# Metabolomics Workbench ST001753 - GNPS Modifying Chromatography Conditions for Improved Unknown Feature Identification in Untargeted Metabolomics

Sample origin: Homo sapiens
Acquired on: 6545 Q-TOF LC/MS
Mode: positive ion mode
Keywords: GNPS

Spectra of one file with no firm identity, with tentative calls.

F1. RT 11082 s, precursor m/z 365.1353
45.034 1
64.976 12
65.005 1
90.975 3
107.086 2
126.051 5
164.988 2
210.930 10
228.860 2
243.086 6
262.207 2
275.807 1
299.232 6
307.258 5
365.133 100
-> By mass alone: 107.086 C8H11+, 45.034 C2H5O+.

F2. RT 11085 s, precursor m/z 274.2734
43.054 12 C3H7+
44.050 14 C2H6N+
62.060 8 C2H8NO+
70.064 28 C4H8N+
70.098 1
81.068 10
88.077 22
106.085 25 C4H12NO2+ (C12H24 lost)
113.057 17
113.105 1
121.881 15
121.926 1
139.135 8
165.874 4
166.214 2
168.866 15
169.082 1
171.115 7
172.857 9
178.982 2
197.894 2
230.246 11 C14H32NO+ (C2H4O lost)
243.077 4
244.974 2
256.262 2 C16H34NO+ (H2O lost)
274.272 100 C16H36NO2+ precursor
-> C16H36NO2+; most likely C16H35NO2 as [M+H]+. No structure assigned. (p = 0.77).
Candidates, with the chance of each: Palmitic acid, CCCCCCCCCCCCCCCC(=O)O as [M+NH4]+ 12%; Lauryldiethanolamine, CCCCCCCCCCCCN(CCO)CCO as [M+H]+ 9%; Methyl pentadecanoate, CCCCCCCCCCCCCCC(=O)OC as [M+NH4]+ 4%; something else 75%

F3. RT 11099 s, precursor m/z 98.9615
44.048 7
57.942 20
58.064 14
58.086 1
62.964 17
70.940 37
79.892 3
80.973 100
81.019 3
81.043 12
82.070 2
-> Likely inorganic or metal-containing ion. (p = 0.80)

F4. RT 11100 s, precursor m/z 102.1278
41.038 5 C3H5+ (C3H11N lost)
44.049 4 C2H6N+ (C4H10 lost)
46.028 1
46.065 47 C2H8N+ (C4H8 lost)
56.048 3
57.070 6 C4H9+ (C2H7N lost)
58.064 100 C3H8N+ (C3H8 lost)
71.072 1
72.080 12 C4H10N+ (C2H6 lost)
73.087 2
74.096 56 C4H12N+ (C2H4 lost)
102.127 31 C6H16N+ precursor
-> Likely Triethylamine, CCN(CC)CC (C6H15N, [M+H]+). Class: Organonitrogen compounds. (p = 0.80).
Candidates for C6H15N [M+H]+, with the chance of each: Triethylamine, CCN(CC)CC 80%; something else 20%

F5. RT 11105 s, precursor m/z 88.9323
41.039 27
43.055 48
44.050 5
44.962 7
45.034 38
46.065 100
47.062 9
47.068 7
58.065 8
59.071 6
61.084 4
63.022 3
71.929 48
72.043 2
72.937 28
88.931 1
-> Likely iron adduct ion: FeHO2+. (p = 0.97)

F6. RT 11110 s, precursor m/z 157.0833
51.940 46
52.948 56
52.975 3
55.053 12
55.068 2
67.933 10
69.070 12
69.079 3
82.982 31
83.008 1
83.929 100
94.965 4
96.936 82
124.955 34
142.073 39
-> Likely inorganic or metal-containing ion. (p = 0.80)

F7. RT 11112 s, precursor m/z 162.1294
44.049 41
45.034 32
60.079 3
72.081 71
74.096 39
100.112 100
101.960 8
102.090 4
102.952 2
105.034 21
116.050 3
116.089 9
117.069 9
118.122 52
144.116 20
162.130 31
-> By mass alone: 100.112 C6H14N+, 74.096 C4H12N+, 72.081 C4H10N+, 44.049 C2H6N+.

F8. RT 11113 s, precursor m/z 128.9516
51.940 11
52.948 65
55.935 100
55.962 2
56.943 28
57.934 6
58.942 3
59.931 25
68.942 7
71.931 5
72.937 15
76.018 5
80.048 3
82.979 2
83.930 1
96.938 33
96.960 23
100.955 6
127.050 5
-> Likely inorganic or metal-containing ion. (p = 0.80)

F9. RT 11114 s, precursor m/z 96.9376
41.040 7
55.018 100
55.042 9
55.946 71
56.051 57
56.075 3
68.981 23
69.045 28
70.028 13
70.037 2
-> Unknown.

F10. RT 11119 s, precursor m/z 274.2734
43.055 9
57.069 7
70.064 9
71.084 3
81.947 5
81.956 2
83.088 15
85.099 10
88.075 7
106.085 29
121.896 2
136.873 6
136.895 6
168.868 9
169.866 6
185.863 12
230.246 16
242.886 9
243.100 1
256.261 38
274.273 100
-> Composition C16H36NO2+; not identified further.

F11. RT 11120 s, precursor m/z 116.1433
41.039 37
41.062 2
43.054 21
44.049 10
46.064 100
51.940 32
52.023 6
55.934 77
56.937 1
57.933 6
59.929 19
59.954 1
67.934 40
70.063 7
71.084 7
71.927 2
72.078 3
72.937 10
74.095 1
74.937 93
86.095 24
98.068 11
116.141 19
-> C7H18N+; most likely C7H17N as [M+H]+. No structure assigned. Some main peaks are unassigned, so the spectrum may be mixed.

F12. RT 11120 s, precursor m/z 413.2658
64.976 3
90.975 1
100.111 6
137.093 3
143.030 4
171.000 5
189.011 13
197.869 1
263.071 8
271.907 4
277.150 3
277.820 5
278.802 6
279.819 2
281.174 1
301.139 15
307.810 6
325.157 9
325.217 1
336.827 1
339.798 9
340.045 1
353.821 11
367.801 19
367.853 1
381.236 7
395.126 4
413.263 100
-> Ion formula probably C24H38NaO4+.

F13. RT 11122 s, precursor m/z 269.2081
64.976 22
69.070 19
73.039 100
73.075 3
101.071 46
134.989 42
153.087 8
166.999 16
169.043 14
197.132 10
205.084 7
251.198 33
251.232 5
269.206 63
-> Mass differences fit H2O to 251.198. By mass alone: 69.070 C5H9+.

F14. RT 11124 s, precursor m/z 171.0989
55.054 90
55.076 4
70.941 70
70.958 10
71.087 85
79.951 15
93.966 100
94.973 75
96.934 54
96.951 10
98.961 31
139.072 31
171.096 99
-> Mass differences fit CH4O to 139.072.

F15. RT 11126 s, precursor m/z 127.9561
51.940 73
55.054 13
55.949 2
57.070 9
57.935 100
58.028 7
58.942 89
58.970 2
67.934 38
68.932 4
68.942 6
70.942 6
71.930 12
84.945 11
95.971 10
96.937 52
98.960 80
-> Likely inorganic or metal-containing ion. (p = 0.80)
